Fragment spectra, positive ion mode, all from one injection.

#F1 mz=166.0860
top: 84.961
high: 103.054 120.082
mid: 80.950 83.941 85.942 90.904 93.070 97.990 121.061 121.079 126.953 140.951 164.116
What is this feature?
The ion is C9H12NO2+. This scan alone may not settle the call. Some main peaks are unassigned, so the spectrum may be mixed. RT = 63 s

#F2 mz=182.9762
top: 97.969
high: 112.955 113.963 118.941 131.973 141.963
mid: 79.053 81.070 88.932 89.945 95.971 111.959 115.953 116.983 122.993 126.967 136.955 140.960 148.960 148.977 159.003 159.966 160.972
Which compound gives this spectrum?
Likely inorganic or metal-containing ion. Confidence 0.80. RT = 89 s

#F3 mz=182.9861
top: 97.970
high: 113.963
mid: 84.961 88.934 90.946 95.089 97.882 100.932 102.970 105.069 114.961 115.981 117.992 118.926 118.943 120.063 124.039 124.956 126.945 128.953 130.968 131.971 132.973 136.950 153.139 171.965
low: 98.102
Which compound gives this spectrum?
Likely inorganic or metal-containing ion. Confidence 0.80. RT = 103 s

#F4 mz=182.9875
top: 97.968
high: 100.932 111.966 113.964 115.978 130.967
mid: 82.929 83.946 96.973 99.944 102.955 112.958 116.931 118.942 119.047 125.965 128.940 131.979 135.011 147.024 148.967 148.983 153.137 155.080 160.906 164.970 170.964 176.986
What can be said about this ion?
Likely inorganic or metal-containing ion. Confidence 0.65. RT = 124 s

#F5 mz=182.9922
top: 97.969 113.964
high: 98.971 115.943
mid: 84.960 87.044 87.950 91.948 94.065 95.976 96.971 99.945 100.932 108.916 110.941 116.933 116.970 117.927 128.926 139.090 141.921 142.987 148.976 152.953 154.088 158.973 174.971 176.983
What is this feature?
Likely inorganic or metal-containing ion. Confidence 0.65. RT = 128 s

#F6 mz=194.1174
top: 107.049 [C7H7O+ loss of C4H9NO] 135.044 [C8H7O2+ loss of C3H9N]
high: 136.045
mid: 79.054 [C6H7+ loss of C5H9NO2] 86.942 98.059 [C5H8NO+ loss of C6H8O] 105.043 108.051 116.939 118.941 120.089 151.078 152.929 160.910 169.085 169.953 188.922
low: 80.945 84.959 105.071 113.019 114.914 116.967 117.013 133.945 134.938 149.937 186.940
Annotation?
The ion is C11H16NO2+. This scan alone may not settle the call. Confidence 0.97. RT = 132 s

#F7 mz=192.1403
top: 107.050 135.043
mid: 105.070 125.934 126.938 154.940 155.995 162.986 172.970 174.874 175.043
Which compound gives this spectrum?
Low-mass fragments fit 107.050 C7H7O+, 105.070 C8H9+. Formula: undetermined. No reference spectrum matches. RT = 139 s

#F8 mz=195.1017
top: 107.049 [C7H7O+ loss of C4H8O2] 135.043 [C8H7O2+ loss of C3H8O]
high: 136.049
mid: 82.065 87.100 108.054 112.116 134.943 140.956 148.107 149.034 153.065 154.074 155.071 156.972 166.953 176.071 180.908 181.990 193.154
Which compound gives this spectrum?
Ion C11H15O3+, likely [M+H]+ of C11H14O3; structure open. This scan alone may not settle the call. Confidence 0.91. RT = 146 s

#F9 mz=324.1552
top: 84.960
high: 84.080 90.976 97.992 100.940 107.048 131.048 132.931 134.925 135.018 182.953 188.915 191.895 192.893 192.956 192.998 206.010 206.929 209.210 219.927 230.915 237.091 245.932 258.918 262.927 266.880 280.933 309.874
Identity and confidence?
Low-mass fragments fit 84.080 C5H10N+. Commonly read as 84.080 (lysine or pipecolate immonium), though other structures fit. Formula: undetermined. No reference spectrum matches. RT = 165 s

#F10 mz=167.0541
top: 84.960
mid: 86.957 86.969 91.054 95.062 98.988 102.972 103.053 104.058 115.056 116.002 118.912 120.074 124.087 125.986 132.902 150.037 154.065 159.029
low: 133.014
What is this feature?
Ion formula probably C5H11O6+. This scan alone may not settle the call. Some main peaks are unassigned, so the spectrum may be mixed. RT = 173 s

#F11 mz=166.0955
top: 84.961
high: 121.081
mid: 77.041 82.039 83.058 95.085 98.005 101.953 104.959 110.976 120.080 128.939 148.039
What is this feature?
Low-mass fragments fit 120.080 C8H10N+, 95.085 C7H11+, 82.039 C3H4N3+. Formula: undetermined. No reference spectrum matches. RT = 194 s

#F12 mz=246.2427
top: 246.243 [precursor]
high: 88.075 [C4H10NO+ loss of C10H22O] 228.231 [C14H30NO+ loss of H2O]
mid: 102.092 [C5H12NO+ loss of C9H20O] 106.088 184.207 202.217 [C12H28NO+ loss of C2H4O]
low: 81.072 84.962 85.099 89.079 98.059 102.112 129.021 138.952 146.935 154.073 157.017 160.919 185.112 186.215 197.093 198.903 216.951 221.874 227.064 229.243 236.952
Annotation?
The ion is C14H32NO2+. This scan alone may not settle the call. Confidence 0.97. RT = 217 s.
Candidates, with the chance of each: Myristic acid, CCCCCCCCCCCCCC(=O)O as [M+NH4]+: 0.30; 2-[decyl(2-hydroxyethyl)amino]ethanol, CCCCCCCCCCN(CCO)CCO as [M+H]+: 0.27; not listed: 0.43

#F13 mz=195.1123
top: 135.045 [C8H7O2+ loss of C2H8N2]
high: 107.050 [C7H7O+ loss of C3H8N2O]
mid: 91.055 [C7H7+ loss of C3H8N2O2] 107.024 [C5H3N2O+ loss of C5H12O] 107.087 108.051 114.919 124.109 127.004 133.038 135.022 136.047 136.933 143.947 152.933 158.924 165.068 183.000 187.959
Identity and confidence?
The ion is C10H15N2O2+. This scan alone may not settle the call. Confidence 0.97. RT = 218 s.
Candidates for C10H14N2O2 [M+H]+, with the chance of each: 4-[(2-aminoethylamino)methyl]benzoic acid, NCCNCc1ccc(C(=O)O)cc1: 0.09; 2-aminoethyl 4-(aminomethyl)benzoate, NCCOC(=O)c1ccc(CN)cc1: 0.04; not listed: 0.87

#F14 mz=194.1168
top: 107.049 [C7H7O+ loss of C4H9NO] 135.044 [C8H7O2+ loss of C3H9N]
mid: 84.961 107.139 108.901 112.985 114.949 132.968 133.062 136.047 136.083 138.064 143.134 149.011 171.047 184.956 194.119 [precursor]
Which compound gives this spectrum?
The ion is C11H16NO2+. This scan alone may not settle the call. Confidence 0.96. RT = 259 s.
Candidates, with the chance of each: (4-carboxyphenyl)methyl-trimethylazanium, C[N+](C)(C)Cc1ccc(C(=O)O)cc1 as [M]+: 0.13; 2-phenyl-2-(trimethylazaniumyl)acetate, C[N+](C)(C)C(C(=O)[O-])c1ccccc1 as [M+H]+: 0.03; C[N+](C)(C)CC(=O)c1ccc(O)cc1 as [M]+ (in silico): 0.03; not listed: 0.81

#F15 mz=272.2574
top: 254.248 [C16H32NO+ loss of H2O]
high: 86.060 [C4H8NO+ loss of C12H26O] 100.075 [C5H10NO+ loss of C11H24O] 255.253 256.261 272.259 [precursor]
mid: 88.079 101.950 102.091 [C5H12NO+ loss of C11H22O] 102.130 104.069 106.088 107.085 [C8H11+ loss of C8H23NO2] 130.962 136.008 136.917 152.982 156.891 160.921 170.930 189.095 189.964 203.014 225.903 231.137 232.926 246.982
What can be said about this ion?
Ion formula probably C16H34NO2+. Confidence 0.79. RT = 270 s

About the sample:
Mass spectrometer: maXis
Study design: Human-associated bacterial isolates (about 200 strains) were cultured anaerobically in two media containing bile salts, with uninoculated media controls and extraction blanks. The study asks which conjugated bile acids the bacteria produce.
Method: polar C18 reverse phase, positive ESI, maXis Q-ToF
Run type: blank
Data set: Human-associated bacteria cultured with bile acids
